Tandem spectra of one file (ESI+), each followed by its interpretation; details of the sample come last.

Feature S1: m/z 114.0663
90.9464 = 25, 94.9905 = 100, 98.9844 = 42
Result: Tentative composition C4H8N3O+. Observed at 72 s.

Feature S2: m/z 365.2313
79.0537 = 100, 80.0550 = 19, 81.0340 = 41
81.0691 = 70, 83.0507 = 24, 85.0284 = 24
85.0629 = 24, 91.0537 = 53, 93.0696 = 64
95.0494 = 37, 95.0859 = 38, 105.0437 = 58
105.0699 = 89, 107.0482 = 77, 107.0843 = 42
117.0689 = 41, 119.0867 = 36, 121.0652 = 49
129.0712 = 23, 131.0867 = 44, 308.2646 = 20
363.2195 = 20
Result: Tentative composition C21H33O5+. This scan alone may not settle the call. Observed at 179 s.
Peaks:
  79.0537 C6H7+
  81.0340 C5H5O+
  81.0691 C6H9+
  85.0284 C4H5O2+
  91.0537 C7H7+
  93.0696 C7H9+
  95.0494 C6H7O+
  95.0859 C7H11+
  105.0699 C8H9+
  107.0482 C7H7O+
  107.0843 C8H11+
  117.0689 C9H9+
  119.0867 C9H11+
  121.0652 C8H9O+
  129.0712 C10H9+
  131.0867 C10H11+

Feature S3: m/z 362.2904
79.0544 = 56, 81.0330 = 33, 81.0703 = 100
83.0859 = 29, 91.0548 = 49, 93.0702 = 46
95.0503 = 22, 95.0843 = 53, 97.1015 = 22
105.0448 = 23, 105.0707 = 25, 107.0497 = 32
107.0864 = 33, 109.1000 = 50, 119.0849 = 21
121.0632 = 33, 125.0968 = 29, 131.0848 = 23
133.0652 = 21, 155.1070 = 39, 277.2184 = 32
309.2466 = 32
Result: Probably FA 18:1;O3 methyl ester, C19H36O5, as [M+NH4]+. Observed at 180 s.
Peaks:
  79.0544 C6H7+
  81.0330 C5H5O+
  81.0703 C6H9+
  83.0859 C6H11+
  91.0548 C7H7+
  93.0702 C7H9+
  95.0503 C6H7O+
  95.0843 C7H11+
  97.1015 C7H13+
  105.0707 C8H9+
  107.0497 C7H7O+
  107.0864 C8H11+
  109.1000 C8H13+
  119.0849 C9H11+
  121.0632 C8H9O+
  125.0968 C8H13O+
  131.0848 C10H11+
  133.0652 C9H9O+
  155.1070 C9H15O2+

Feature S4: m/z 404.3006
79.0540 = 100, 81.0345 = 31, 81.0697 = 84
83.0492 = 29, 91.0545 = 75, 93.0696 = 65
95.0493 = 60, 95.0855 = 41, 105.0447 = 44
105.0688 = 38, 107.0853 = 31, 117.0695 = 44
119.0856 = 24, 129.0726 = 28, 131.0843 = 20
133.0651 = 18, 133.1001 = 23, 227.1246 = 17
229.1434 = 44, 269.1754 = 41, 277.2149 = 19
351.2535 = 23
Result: By mass alone: 119.0856 C9H11+, 107.0853 C8H11+, 95.0855 C7H11+, 91.0545 C7H7+, 81.0697 C6H9+, 81.0345 C5H5O+. Tentative formulas, best first: C21H42NO6+ 0.41. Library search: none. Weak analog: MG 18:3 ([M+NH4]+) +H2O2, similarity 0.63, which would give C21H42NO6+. Observed at 184 s.

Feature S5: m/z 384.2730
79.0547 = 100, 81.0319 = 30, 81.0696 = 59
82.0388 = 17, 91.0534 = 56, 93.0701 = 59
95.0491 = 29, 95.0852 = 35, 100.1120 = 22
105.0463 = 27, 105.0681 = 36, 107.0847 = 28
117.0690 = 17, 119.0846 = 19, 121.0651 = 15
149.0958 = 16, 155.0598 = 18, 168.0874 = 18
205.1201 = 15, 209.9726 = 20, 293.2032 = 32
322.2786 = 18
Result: Tentative composition C21H38NO5+. Observed at 204 s.
Peaks:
  79.0547 C6H7+
  81.0319 C5H5O+
  81.0696 C6H9+
  91.0534 C7H7+
  93.0701 C7H9+
  95.0491 C6H7O+
  95.0852 C7H11+
  105.0681 C8H9+
  107.0847 C8H11+
  117.0690 C9H9+
  119.0846 C9H11+
  121.0651 C8H9O+
  149.0958 C10H13O+
  168.0874 C5H14NO5+
  205.1201 C13H17O2+ (loss of C8H21NO3)

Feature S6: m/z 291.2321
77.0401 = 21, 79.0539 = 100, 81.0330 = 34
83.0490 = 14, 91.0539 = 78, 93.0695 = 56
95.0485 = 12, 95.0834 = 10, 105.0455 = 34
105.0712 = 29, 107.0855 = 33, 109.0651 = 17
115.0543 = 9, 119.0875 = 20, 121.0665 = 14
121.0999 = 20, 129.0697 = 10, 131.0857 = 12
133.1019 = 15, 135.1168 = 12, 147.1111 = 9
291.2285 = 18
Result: Tentative composition C19H31O2+. Observed at 218 s.
Peaks:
  79.0539 C6H7+
  81.0330 C5H5O+
  83.0490 C5H7O+
  91.0539 C7H7+
  93.0695 C7H9+ (loss of C12H22O2)
  95.0485 C6H7O+ (loss of C13H24O)
  105.0712 C8H9+ (loss of C11H22O2)
  107.0855 C8H11+ (loss of C11H20O2)
  109.0651 C7H9O+ (loss of C12H22O)
  115.0543 C9H7+ (loss of C10H24O2)
  121.0999 C9H13+ (loss of C10H18O2)
  129.0697 C10H9+ (loss of C9H22O2)
  131.0857 C10H11+ (loss of C9H20O2)
  133.1019 C10H13+ (loss of C9H18O2)
  135.1168 C10H15+ (loss of C9H16O2)
  291.2285 C19H31O2+ precursor

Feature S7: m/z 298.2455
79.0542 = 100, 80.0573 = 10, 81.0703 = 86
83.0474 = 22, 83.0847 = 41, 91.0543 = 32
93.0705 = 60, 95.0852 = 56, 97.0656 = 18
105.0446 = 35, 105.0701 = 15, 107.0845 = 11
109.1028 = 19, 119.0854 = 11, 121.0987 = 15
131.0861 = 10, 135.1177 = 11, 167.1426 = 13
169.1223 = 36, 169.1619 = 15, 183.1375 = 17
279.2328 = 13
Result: Ion formula C18H33O3+; adduct and structure open. The selected precursor is its M+1 isotope peak. Observed at 224 s.

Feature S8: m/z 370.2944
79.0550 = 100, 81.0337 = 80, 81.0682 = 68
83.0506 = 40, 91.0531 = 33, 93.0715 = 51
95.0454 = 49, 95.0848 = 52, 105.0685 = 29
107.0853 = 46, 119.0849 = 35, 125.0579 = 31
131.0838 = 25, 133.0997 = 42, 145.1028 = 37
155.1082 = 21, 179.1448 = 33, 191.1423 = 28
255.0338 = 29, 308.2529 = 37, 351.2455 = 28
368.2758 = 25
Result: Tentative composition C21H40NO4+. This scan alone may not settle the call. Observed at 227 s.
Peaks:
  79.0550 C6H7+
  81.0337 C5H5O+
  81.0682 C6H9+
  83.0506 C5H7O+
  91.0531 C7H7+
  95.0848 C7H11+
  105.0685 C8H9+
  107.0853 C8H11+
  119.0849 C9H11+
  125.0579 C7H9O2+
  131.0838 C10H11+
  133.0997 C10H13+
  191.1423 C13H19O+ (loss of C8H21NO3)

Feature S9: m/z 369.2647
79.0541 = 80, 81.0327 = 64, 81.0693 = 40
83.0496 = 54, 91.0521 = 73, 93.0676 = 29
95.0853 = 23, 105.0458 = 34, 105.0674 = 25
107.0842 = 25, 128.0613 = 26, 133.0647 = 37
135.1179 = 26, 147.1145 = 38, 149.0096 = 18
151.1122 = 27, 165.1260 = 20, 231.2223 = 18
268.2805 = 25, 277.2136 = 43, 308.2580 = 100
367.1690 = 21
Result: By mass alone: 135.1179 C10H15+, 79.0541 C6H7+. Formula: undetermined. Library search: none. Observed at 246 s.

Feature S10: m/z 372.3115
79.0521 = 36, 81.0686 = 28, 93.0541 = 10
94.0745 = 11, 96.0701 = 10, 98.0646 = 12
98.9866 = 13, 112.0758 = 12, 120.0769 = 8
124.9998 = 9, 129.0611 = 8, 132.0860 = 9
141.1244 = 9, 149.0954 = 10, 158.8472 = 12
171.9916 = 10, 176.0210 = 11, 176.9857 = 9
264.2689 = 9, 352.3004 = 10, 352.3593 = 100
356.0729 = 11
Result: Tentative composition C21H42NO4+. Much of the strong signal is not assigned to this ion. Observed at 266 s.

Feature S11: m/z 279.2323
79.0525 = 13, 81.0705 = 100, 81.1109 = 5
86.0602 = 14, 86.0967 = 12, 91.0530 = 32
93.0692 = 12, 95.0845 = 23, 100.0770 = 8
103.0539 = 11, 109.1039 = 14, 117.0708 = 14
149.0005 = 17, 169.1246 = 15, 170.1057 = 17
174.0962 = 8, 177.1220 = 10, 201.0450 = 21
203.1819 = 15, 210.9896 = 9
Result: By mass alone: 86.0967 C5H12N+, 81.0705 C6H9+. Formula: undetermined. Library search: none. Observed at 274 s.

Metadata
Source: Mus musculus
MS platform: maXis
Health: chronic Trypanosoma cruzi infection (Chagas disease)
Material: heart tissue
Dataset: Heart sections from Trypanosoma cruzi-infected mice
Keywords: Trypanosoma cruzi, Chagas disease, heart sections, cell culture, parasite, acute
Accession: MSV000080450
